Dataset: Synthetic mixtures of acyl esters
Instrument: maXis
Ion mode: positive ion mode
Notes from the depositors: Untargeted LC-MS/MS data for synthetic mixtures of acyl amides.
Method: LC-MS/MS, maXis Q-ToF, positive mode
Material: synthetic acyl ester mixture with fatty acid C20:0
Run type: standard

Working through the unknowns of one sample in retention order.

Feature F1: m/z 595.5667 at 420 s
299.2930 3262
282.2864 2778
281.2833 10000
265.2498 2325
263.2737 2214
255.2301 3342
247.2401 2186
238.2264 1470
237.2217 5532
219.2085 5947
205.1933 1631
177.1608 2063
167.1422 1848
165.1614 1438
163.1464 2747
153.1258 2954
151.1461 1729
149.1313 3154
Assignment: The ion is C38H75O4+. A better scan would help confirm this.

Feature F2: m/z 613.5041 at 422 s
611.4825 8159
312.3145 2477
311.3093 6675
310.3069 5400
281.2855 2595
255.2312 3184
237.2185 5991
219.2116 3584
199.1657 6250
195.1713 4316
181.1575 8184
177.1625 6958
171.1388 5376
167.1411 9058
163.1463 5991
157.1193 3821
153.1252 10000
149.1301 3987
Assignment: Tentative composition C36H69O7+. This ion alone may not settle the call. Some main peaks are unassigned, so the spectrum may be mixed.

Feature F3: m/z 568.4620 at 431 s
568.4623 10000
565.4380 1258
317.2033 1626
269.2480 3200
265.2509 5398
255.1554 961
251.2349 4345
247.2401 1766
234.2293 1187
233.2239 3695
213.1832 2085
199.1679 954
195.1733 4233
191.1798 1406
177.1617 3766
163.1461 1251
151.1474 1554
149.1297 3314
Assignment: By mass alone: 151.1474 C11H19+. Formula: undetermined. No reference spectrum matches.

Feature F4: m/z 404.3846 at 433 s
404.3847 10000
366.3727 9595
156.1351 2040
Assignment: Tentative composition C25H51NNaO+. This ion alone may not settle the call. Confidence 0.58.
Peaks: 404.3847 = C25H51NNaO+ precursor; 366.3727 = C24H48NO+ loss of CH3Na

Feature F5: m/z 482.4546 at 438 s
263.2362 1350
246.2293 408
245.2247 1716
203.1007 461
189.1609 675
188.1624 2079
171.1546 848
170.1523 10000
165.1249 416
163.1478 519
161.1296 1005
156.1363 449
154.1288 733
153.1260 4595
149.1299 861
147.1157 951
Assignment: Tentative composition C30H60NO3+. A better scan would help confirm this.

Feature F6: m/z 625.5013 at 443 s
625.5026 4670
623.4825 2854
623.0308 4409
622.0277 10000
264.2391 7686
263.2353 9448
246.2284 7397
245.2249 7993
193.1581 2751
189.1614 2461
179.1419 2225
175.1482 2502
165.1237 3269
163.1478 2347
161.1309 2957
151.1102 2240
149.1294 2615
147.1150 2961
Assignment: By mass alone: 163.1478 C12H19+. Formula: undetermined. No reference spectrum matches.

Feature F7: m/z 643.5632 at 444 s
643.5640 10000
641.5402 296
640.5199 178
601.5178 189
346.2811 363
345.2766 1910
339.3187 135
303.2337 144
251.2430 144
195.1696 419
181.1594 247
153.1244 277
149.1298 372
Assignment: C40H76NaO4+; most likely C40H76O4 as [M+Na]+. No structure assigned. Confidence 0.88.
Peaks: 643.5640 = C40H76NaO4+ precursor; 601.5178 = C37H70NaO4+ loss of C3H6; 153.1244 = C8H18NaO+
Chance of each structure for C40H76O4 [M+Na]+: 10-nonadecanoyloxyhenicos-11-enoic acid, CCCCCCCCCC=CC(CCCCCCCCC(=O)O)OC(=O)CCCCCCCCCCCCCCCCCC, p=0.44; not listed, p=0.56

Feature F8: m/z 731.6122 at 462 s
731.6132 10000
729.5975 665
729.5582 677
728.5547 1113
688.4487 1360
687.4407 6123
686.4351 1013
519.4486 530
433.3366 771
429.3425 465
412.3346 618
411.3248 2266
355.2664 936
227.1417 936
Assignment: Tentative composition C44H84NaO6+. A better scan would help confirm this. Some main peaks are unassigned, so the spectrum may be mixed.

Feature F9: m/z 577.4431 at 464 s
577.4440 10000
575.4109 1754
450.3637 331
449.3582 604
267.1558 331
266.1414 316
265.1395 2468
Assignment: C33H62NaO6+; most likely C33H62O6 as [M+Na]+. No structure assigned. A better scan would help confirm this. Confidence 0.72.
Peaks: 577.4440 = C33H62NaO6+ precursor; 449.3582 = C26H50NaO4+; 267.1558 = C13H24NaO4+; 265.1395 = C13H22NaO4+

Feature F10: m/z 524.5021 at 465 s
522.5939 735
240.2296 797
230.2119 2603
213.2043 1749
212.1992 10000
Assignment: Tentative composition C33H66NO3+.

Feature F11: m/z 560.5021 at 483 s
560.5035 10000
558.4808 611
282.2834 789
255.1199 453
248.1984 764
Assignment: Tentative composition C34H67NNaO3+. This ion alone may not settle the call.

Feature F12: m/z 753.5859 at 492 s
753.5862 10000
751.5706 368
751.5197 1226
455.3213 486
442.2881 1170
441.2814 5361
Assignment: Tentative formulas, best first: C42H82NaO9+, score 0.09. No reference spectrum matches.

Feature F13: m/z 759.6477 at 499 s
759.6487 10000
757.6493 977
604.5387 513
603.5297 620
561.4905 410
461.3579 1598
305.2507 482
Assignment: Tentative composition C46H88NaO6+. Confidence 0.65.
Peaks: 759.6487 = C46H88NaO6+ precursor; 603.5297 = C37H72NaO4+; 461.3579 = C27H50NaO4+

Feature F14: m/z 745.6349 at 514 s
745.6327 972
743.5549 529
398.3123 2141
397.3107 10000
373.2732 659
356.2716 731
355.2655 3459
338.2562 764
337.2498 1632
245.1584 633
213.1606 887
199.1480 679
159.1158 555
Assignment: Tentative composition C47H85O6+. Confidence 0.80.
Peaks: 745.6327 = C47H85O6+ precursor; 397.3107 = C27H41O2+; 373.2732 = C24H37O3+; 199.1480 = C15H19+; 159.1158 = C12H15+

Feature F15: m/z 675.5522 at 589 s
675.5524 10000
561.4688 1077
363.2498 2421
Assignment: Tentative composition C40H76NaO6+.
Peaks: 675.5524 = C40H76NaO6+ precursor; 363.2498 = C20H36NaO4+
